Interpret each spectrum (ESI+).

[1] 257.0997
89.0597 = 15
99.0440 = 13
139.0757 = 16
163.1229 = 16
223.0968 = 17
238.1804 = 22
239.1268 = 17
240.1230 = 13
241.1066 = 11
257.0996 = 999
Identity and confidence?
C10H18NaO6+; most likely C10H18O6 as [M+Na]+. No structure assigned. This ion alone may not settle the call. Confidence 0.92. Observed at 2.2 min.
Peaks: 89.0597 = C4H9O2+; 99.0440 = C5H7O2+; 139.0757 = C8H11O2+; 257.0996 = C10H18NaO6+ precursor

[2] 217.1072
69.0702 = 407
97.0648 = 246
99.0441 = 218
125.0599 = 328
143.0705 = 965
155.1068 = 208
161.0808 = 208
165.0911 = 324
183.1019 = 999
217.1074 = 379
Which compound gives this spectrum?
The ion is C10H17O5+. Confidence 0.97. Observed at 2.2 min.
Peaks: 69.0702 = C5H9+; 97.0648 = C6H9O+; 99.0441 = C5H7O2+; 125.0599 = C7H9O2+ (C3H8O3 lost); 143.0705 = C7H11O3+ (C3H6O2 lost); 155.1068 = C9H15O2+ (CH2O3 lost); 161.0808 = C7H13O4+ (C3H4O lost); 217.1074 = C10H17O5+ precursor

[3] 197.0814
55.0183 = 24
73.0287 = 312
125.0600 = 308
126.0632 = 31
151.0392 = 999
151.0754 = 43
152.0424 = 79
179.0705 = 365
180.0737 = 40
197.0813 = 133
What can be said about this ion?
[M+H]+ of C10H12O4; best candidate, uncertain: beta-Hydroxypropiovanillone, COc1cc(C(=O)CCO)ccc1O. Class: Organooxygen compounds. Confidence 0.57. Observed at 2.2 min.
Peaks: 73.0287 = C3H5O2+; 125.0600 = C7H9O2+ (C3H4O2 lost); 151.0392 = C8H7O3+ (C2H6O lost); 151.0754 = C9H11O2+ (CH2O2 lost); 179.0705 = C10H11O3+ (H2O lost); 197.0813 = C10H13O4+ precursor
Candidates for C10H12O4 [M+H]+, with the chance of each: 0.57 beta-Hydroxypropiovanillone, COc1cc(C(=O)CCO)ccc1O; 0.03 3-hydroxy-1-(3-hydroxy-4-methoxyphenyl)propan-1-one, COc1ccc(C(=O)CCO)cc1O; 0.40 none of these

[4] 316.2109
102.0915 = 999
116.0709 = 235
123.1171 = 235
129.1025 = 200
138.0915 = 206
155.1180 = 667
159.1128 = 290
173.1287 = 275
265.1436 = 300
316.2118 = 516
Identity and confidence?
Tentative composition C16H30NO5+. This scan alone may not settle the call. Confidence 0.72. Observed at 2.2 min.
Peaks: 102.0915 = C5H12NO+; 116.0709 = C5H10NO2+; 123.1171 = C9H15+; 138.0915 = C8H12NO+; 316.2118 = C16H30NO5+ precursor

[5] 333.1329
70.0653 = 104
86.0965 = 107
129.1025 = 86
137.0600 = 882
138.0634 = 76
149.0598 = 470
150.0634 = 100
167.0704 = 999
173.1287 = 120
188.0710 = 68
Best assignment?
Possibly a dimer of the ion at 167.0704. By mass alone: 173.1287 C8H17N2O2+, 137.0600 C8H9O2+, 129.1025 C6H13N2O+, 86.0965 C5H12N+, 70.0653 C4H8N+. No formula scored well. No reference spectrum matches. Observed at 2.2 min.

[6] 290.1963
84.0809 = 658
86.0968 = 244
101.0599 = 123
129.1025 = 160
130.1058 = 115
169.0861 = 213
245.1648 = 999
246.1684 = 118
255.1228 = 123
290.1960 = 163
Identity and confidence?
Tentative composition C14H28NO5+. Observed at 2.2 min.

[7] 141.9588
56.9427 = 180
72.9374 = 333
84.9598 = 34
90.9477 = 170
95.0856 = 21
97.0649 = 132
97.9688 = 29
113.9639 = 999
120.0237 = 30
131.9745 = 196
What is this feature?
Reads as inorganic or metal-containing ion. Confidence 0.80. Observed at 2.2 min.

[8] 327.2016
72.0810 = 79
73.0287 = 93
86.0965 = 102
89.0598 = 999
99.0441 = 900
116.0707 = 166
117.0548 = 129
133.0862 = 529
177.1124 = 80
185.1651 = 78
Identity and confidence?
By mass alone: 133.0862 C6H13O3+, 117.0548 C5H9O3+, 116.0707 C5H10NO2+, 99.0441 C5H7O2+, 89.0598 C4H9O2+, 86.0965 C5H12N+, 73.0287 C3H5O2+, 72.0810 C4H10N+. Possible markers: 133.0862 (polyethylene glycol unit), 89.0598 (polyethylene glycol unit). No formula scored well. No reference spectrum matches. Observed at 2.3 min.

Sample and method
Species: Homo sapiens
Instrument: Q Exactive
Study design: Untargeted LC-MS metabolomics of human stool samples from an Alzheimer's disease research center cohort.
Material: stool
Title: U19 Stanford ADRC Samples
Tags: metabolomics, stool samples
